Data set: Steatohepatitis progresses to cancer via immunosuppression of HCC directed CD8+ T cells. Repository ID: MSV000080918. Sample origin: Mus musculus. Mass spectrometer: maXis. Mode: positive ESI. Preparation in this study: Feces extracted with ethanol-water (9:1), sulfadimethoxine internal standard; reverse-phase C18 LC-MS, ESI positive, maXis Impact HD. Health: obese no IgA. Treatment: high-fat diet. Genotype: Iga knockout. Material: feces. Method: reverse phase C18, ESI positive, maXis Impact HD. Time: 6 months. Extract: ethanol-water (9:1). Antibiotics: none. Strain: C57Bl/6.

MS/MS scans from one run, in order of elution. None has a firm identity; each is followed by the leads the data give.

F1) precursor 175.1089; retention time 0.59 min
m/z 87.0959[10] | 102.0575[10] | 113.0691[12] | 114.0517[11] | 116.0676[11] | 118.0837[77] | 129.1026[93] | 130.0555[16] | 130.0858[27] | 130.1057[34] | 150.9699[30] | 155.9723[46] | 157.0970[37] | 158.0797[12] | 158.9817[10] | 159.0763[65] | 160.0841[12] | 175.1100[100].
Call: Losses from the precursor: H2O to 157.0970, CH3NO to 130.0858, CH2O2 to 129.1026. Small ions: 159.0763 C6H11N2O3+, 157.0970 C7H13N2O2+, 129.1026 C6H13N2O+. Formula: undetermined. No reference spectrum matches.

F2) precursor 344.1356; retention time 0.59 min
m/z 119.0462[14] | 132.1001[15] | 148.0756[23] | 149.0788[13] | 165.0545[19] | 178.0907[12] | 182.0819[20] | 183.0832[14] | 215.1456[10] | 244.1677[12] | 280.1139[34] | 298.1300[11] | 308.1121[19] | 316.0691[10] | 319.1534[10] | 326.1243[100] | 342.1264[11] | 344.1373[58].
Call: Losses from the precursor: H2O to 326.1243, CH2O2 to 298.1300, C6H10O5 to 182.0819. Formula: undetermined. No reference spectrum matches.

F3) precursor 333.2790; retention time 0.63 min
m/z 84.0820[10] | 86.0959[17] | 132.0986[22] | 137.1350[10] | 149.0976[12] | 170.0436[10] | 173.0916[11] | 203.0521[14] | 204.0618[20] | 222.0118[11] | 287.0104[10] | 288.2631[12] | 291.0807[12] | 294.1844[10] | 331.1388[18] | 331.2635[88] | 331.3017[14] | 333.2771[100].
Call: Small ions: 86.0959 C5H12N+. Often a marker: 86.0959 (leucine or isoleucine immonium); isomers are possible. Formula: undetermined. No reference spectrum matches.

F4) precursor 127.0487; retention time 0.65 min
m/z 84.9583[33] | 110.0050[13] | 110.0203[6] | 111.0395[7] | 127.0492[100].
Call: Likely inorganic or metal-containing ion. This scan alone may not settle the call.

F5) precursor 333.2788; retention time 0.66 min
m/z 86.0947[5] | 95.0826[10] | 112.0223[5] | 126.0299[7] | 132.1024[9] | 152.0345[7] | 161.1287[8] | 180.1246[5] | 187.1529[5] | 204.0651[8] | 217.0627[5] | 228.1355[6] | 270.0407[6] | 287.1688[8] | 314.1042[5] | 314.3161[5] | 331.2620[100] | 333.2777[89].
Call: Best ion formula, uncertain: C20H38NaO2+. This ion alone may not settle the call.

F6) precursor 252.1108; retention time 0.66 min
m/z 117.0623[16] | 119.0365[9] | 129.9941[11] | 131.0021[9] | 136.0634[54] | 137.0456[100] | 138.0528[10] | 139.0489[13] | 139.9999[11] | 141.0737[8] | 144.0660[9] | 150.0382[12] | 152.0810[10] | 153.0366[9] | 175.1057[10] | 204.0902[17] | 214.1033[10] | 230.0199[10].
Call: C10H14N5O3+; most likely C10H13N5O3 as [M+H]+. No structure assigned. This scan alone may not settle the call.
Structure candidates for C10H13N5O3 [M+H]+, most likely first: cordycepin, Nc1ncnc2c1ncn2C1OC(CO)CC1O 0.15 | Oxetanocin A, Nc1ncnc2c1ncn2C1OC(CO)C1CO 0.03 | not listed 0.82
Annotated peaks: 152.0810 C7H10N3O+ | 144.0660 C6H10NO3+ | 137.0456 C5H5N4O+ | 136.0634 C7H8N2O+•

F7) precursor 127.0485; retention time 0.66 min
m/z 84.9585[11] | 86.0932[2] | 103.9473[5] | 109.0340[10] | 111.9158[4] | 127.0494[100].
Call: Likely inorganic or metal-containing ion. This scan alone may not settle the call.

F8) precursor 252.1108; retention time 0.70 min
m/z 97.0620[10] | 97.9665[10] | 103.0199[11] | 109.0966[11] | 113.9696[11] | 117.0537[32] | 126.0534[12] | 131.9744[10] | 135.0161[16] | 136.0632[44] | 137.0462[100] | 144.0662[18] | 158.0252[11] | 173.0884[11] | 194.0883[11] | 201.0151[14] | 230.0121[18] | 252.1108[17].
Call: C10H14N5O3+; most likely C10H13N5O3 as [M+H]+. No structure assigned. This scan alone may not settle the call.
Structure candidates for C10H13N5O3 [M+H]+, most likely first: cordycepin, Nc1ncnc2c1ncn2C1OC(CO)CC1O 0.09 | Deoxyadenosine, Nc1ncnc2c1ncn2C1CC(O)C(CO)O1 0.03 | 5'-deoxyadenosine, CC1OC(n2cnc3c(N)ncnc32)C(O)C1O 0.03 | Oxetanocin A, Nc1ncnc2c1ncn2C1OC(CO)C1CO 0.03 | not listed 0.82
Annotated peaks: 252.1108 precursor | 144.0662 C6H10NO3+ | 137.0462 C5H5N4O+ | 136.0632 C7H8N2O+• | 126.0534 C4H6N4O+• | 117.0537 C5H9O3+

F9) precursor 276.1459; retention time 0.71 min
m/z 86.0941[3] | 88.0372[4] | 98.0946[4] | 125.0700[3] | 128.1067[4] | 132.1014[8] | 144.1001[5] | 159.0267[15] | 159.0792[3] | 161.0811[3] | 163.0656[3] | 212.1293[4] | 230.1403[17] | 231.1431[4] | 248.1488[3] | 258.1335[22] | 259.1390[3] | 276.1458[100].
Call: Losses from the precursor: H2O to 258.1335, CH2O2 to 230.1403, CH2O2 + H2O to 212.1293. Formula: undetermined. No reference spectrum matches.

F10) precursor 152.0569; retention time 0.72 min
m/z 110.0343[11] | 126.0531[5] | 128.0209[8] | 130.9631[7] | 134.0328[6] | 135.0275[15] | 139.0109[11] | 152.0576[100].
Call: Best ion formula, uncertain: C5H6N5O+.

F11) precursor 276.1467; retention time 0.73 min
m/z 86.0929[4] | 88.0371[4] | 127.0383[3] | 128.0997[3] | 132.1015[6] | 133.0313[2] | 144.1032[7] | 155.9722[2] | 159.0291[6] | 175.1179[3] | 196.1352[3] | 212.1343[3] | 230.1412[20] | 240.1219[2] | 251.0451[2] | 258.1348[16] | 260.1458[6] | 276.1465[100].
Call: Losses from the precursor: H2O to 258.1348, CH2O2 to 230.1412, C5H8O4 to 144.1032. Formula: undetermined. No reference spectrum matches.

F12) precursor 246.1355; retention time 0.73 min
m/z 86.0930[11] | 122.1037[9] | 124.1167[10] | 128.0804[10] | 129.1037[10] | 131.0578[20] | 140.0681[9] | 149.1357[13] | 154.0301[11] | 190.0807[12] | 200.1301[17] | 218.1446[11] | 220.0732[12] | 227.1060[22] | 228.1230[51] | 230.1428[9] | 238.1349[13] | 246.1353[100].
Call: Losses from the precursor: H2O to 228.1230, CH2O2 to 200.1301. Formula: undetermined. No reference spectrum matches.

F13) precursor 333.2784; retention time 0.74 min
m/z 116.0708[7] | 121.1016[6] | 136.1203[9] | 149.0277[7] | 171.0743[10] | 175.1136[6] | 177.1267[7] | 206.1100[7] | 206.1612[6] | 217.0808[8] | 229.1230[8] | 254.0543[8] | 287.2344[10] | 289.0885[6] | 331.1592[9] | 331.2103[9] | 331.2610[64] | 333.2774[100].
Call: Best ion formula, uncertain: C20H38NaO2+. This ion alone may not settle the call.

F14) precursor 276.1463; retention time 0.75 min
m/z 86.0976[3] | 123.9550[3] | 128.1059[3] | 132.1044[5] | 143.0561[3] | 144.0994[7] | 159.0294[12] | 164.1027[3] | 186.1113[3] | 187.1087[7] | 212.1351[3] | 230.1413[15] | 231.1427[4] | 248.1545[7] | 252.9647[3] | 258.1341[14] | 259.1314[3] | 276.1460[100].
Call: Losses from the precursor: H2O to 258.1341. Formula: undetermined. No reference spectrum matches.

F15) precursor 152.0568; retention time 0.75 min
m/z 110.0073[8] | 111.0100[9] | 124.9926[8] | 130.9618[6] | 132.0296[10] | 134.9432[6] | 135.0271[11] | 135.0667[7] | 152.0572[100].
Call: Best ion formula, uncertain: C5H6N5O+. This scan alone may not settle the call.
